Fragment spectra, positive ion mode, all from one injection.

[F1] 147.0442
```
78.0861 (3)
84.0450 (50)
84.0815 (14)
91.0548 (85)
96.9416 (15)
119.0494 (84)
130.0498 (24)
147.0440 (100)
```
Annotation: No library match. No formula scored well. Losses from the precursor: CO to 119.0494. By mass alone: 91.0548 C7H7+, 84.0450 C4H6NO+. Often a marker: 91.0548 (benzyl or tropylium), 84.0450 (glutamate or glutamine fragment); isomers are possible.

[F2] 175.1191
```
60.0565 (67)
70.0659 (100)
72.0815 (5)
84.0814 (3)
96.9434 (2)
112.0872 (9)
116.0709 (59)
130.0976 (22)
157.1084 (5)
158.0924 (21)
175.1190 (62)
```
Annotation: Tentatively Arginine, NC(N)=NCCCC(N)C(=O)O (C6H14N4O2, [M+H]+). Likely class: Carboxylic acids and derivatives.
Structure candidates for C6H14N4O2 [M+H]+, most likely first: Arginine, NC(N)=NCCCC(N)C(=O)O: 0.70; not listed: 0.30
Assigned peaks: 175.1190 precursor; 158.0924 C6H12N3O2+ loss of NH3; 157.1084 C6H13N4O+ loss of H2O; 130.0976 C5H12N3O+ loss of CH3NO; 116.0709 C5H10NO2+ loss of CH5N3; 112.0872 C5H10N3+ loss of CH5NO2; 72.0815 C4H10N+; 70.0659 C4H8N+

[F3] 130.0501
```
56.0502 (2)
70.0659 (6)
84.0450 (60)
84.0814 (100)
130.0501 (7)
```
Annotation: Ion formula C5H8NO3+; adduct and structure open. Some main peaks are unassigned, so the spectrum may be mixed.

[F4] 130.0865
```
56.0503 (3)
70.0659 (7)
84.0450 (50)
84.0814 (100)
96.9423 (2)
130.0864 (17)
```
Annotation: Tentatively Pipecolic acid, O=C(O)C1CCCCN1 (C6H11NO2, [M+H]+). Likely class: Carboxylic acids and derivatives.
Structure candidates for C6H11NO2 [M+H]+, most likely first: Pipecolic acid, O=C(O)C1CCCCN1: 0.70; not listed: 0.30
Assigned peaks: 130.0864 precursor; 84.0814 C5H10N+ loss of CH2O2; 84.0450 C4H6NO+ loss of C2H6O; 70.0659 C4H8N+ loss of C2H4O2

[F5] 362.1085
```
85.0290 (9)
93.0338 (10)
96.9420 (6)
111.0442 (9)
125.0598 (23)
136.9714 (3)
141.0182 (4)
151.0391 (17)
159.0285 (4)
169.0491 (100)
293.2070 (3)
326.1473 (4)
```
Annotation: [M+NH4]+ of C14H16O10; a weak lead is Vanillic acid 4-O-glucuronide, COc1cc(C(=O)O)ccc1OC1OC(C(=O)O)C(O)C(O)C1O or something close to it.
Structure candidates for C14H16O10 [M+NH4]+, most likely first: Vanillic acid 4-O-glucuronide, COc1cc(C(=O)O)ccc1OC1OC(C(=O)O)C(O)C(O)C1O: 0.09; Vanillic acid glucuronide, COc1cc(C(=O)OC2OC(C(=O)O)C(O)C(O)C2O)ccc1O: 0.08; Isovanillic acid glucuronide, COc1ccc(C(=O)OC2OC(C(=O)O)C(O)C(O)C2O)cc1O: 0.03; not listed: 0.80
Assigned peaks: 169.0491 C8H9O4+; 159.0285 C6H7O5+; 151.0391 C8H7O3+; 125.0598 C7H9O2+; 111.0442 C6H7O2+; 93.0338 C6H5O+; 85.0290 C4H5O2+

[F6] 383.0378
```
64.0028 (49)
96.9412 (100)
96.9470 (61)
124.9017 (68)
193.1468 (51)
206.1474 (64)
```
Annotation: Ion formula C14H16KO10+; adduct and structure open. Another ion of the same compound would help confirm this. Some main peaks are unassigned, so the spectrum may be mixed.

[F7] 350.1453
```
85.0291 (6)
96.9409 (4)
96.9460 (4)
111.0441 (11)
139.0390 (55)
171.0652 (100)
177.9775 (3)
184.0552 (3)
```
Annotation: [M+NH4]+ of C14H20O9; a weak lead is COc1ccc(O)c(OC2OC(CO)C(O)C(O)C2O)c1OC or something close to it. Likely class: Organooxygen compounds.
Structure candidates for C14H20O9 [M+NH4]+, most likely first: Koaburaside, COc1cc(OC2OC(CO)C(O)C(O)C2O)cc(OC)c1O: 0.23; Leonuriside A, COc1cc(O)cc(OC)c1OC1OC(CO)C(O)C(O)C1O: 0.10; COc1ccc(O)c(OC2OC(CO)C(O)C(O)C2O)c1OC: 0.05; not listed: 0.62
Assigned peaks: 171.0652 C8H11O4+; 139.0390 C7H7O3+; 111.0441 C6H7O2+; 85.0291 C4H5O2+

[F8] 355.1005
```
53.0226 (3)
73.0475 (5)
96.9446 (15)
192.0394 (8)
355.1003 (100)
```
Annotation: Ion formula C14H20NaO9+; adduct and structure open. Another ion of the same compound would help confirm this.

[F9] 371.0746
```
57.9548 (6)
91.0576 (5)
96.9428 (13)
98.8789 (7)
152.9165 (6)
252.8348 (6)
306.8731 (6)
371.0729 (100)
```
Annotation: Ion formula probably C14H20KO9+. Another ion of the same compound would help confirm this.

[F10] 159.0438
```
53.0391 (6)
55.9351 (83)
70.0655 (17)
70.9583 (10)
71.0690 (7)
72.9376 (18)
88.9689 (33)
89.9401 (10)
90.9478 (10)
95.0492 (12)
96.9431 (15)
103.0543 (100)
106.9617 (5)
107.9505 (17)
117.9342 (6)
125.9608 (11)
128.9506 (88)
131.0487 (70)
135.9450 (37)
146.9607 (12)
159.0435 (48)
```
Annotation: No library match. No formula scored well. Losses from the precursor: CO to 131.0487. By mass alone: 103.0543 C8H7+, 95.0492 C6H7O+, 70.0655 C4H8N+, 53.0391 C4H5+. Often a marker: 70.0655 (proline immonium); isomers are possible.

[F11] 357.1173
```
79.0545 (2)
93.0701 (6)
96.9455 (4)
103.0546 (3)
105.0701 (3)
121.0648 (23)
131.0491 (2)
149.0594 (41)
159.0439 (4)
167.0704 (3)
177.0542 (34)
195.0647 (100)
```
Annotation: [M+H]+ of C16H20O9; a weak lead is Gentiopicroside, C=CC1C2=CCOC(=O)C2=COC1OC1OC(CO)C(O)C(O)C1O or something close to it. Likely class: Organooxygen compounds.
Structure candidates for C16H20O9 [M+H]+, most likely first: Gentiopicroside, C=CC1C2=CCOC(=O)C2=COC1OC1OC(CO)C(O)C(O)C1O: 0.46; not listed: 0.54
Assigned peaks: 195.0647 C10H11O4+; 177.0542 C10H9O3+; 149.0594 C9H9O2+; 121.0648 C8H9O+; 93.0701 C7H9+

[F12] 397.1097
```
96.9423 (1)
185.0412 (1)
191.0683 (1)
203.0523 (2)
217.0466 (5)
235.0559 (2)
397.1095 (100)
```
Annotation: [M+Na]+ of C16H22O10; a weak lead is Geniposidic acid, O=C(O)C1=COC(OC2OC(CO)C(O)C(O)C2O)C2C(CO)=CCC12 or something close to it.
Assigned peaks: 397.1095 precursor; 217.0466 C10H10NaO4+; 203.0523 C6H12NaO6+; 191.0683 C9H12NaO3+

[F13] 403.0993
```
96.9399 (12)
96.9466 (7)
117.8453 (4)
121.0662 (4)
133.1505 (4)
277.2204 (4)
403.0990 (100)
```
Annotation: Ion formula probably C15H24KO10+. Another ion of the same compound would help confirm this.

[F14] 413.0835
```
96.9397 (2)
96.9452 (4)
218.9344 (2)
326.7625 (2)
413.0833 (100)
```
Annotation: Likely inorganic or metal-containing ion.

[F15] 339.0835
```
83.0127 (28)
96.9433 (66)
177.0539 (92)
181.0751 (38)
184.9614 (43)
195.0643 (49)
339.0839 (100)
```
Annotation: Ion formula probably C14H20KO7+. Another ion of the same compound would help confirm this.

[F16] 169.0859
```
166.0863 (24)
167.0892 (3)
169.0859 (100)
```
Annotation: Ion formula C9H13O3+; adduct and structure open. A better scan would help confirm this.
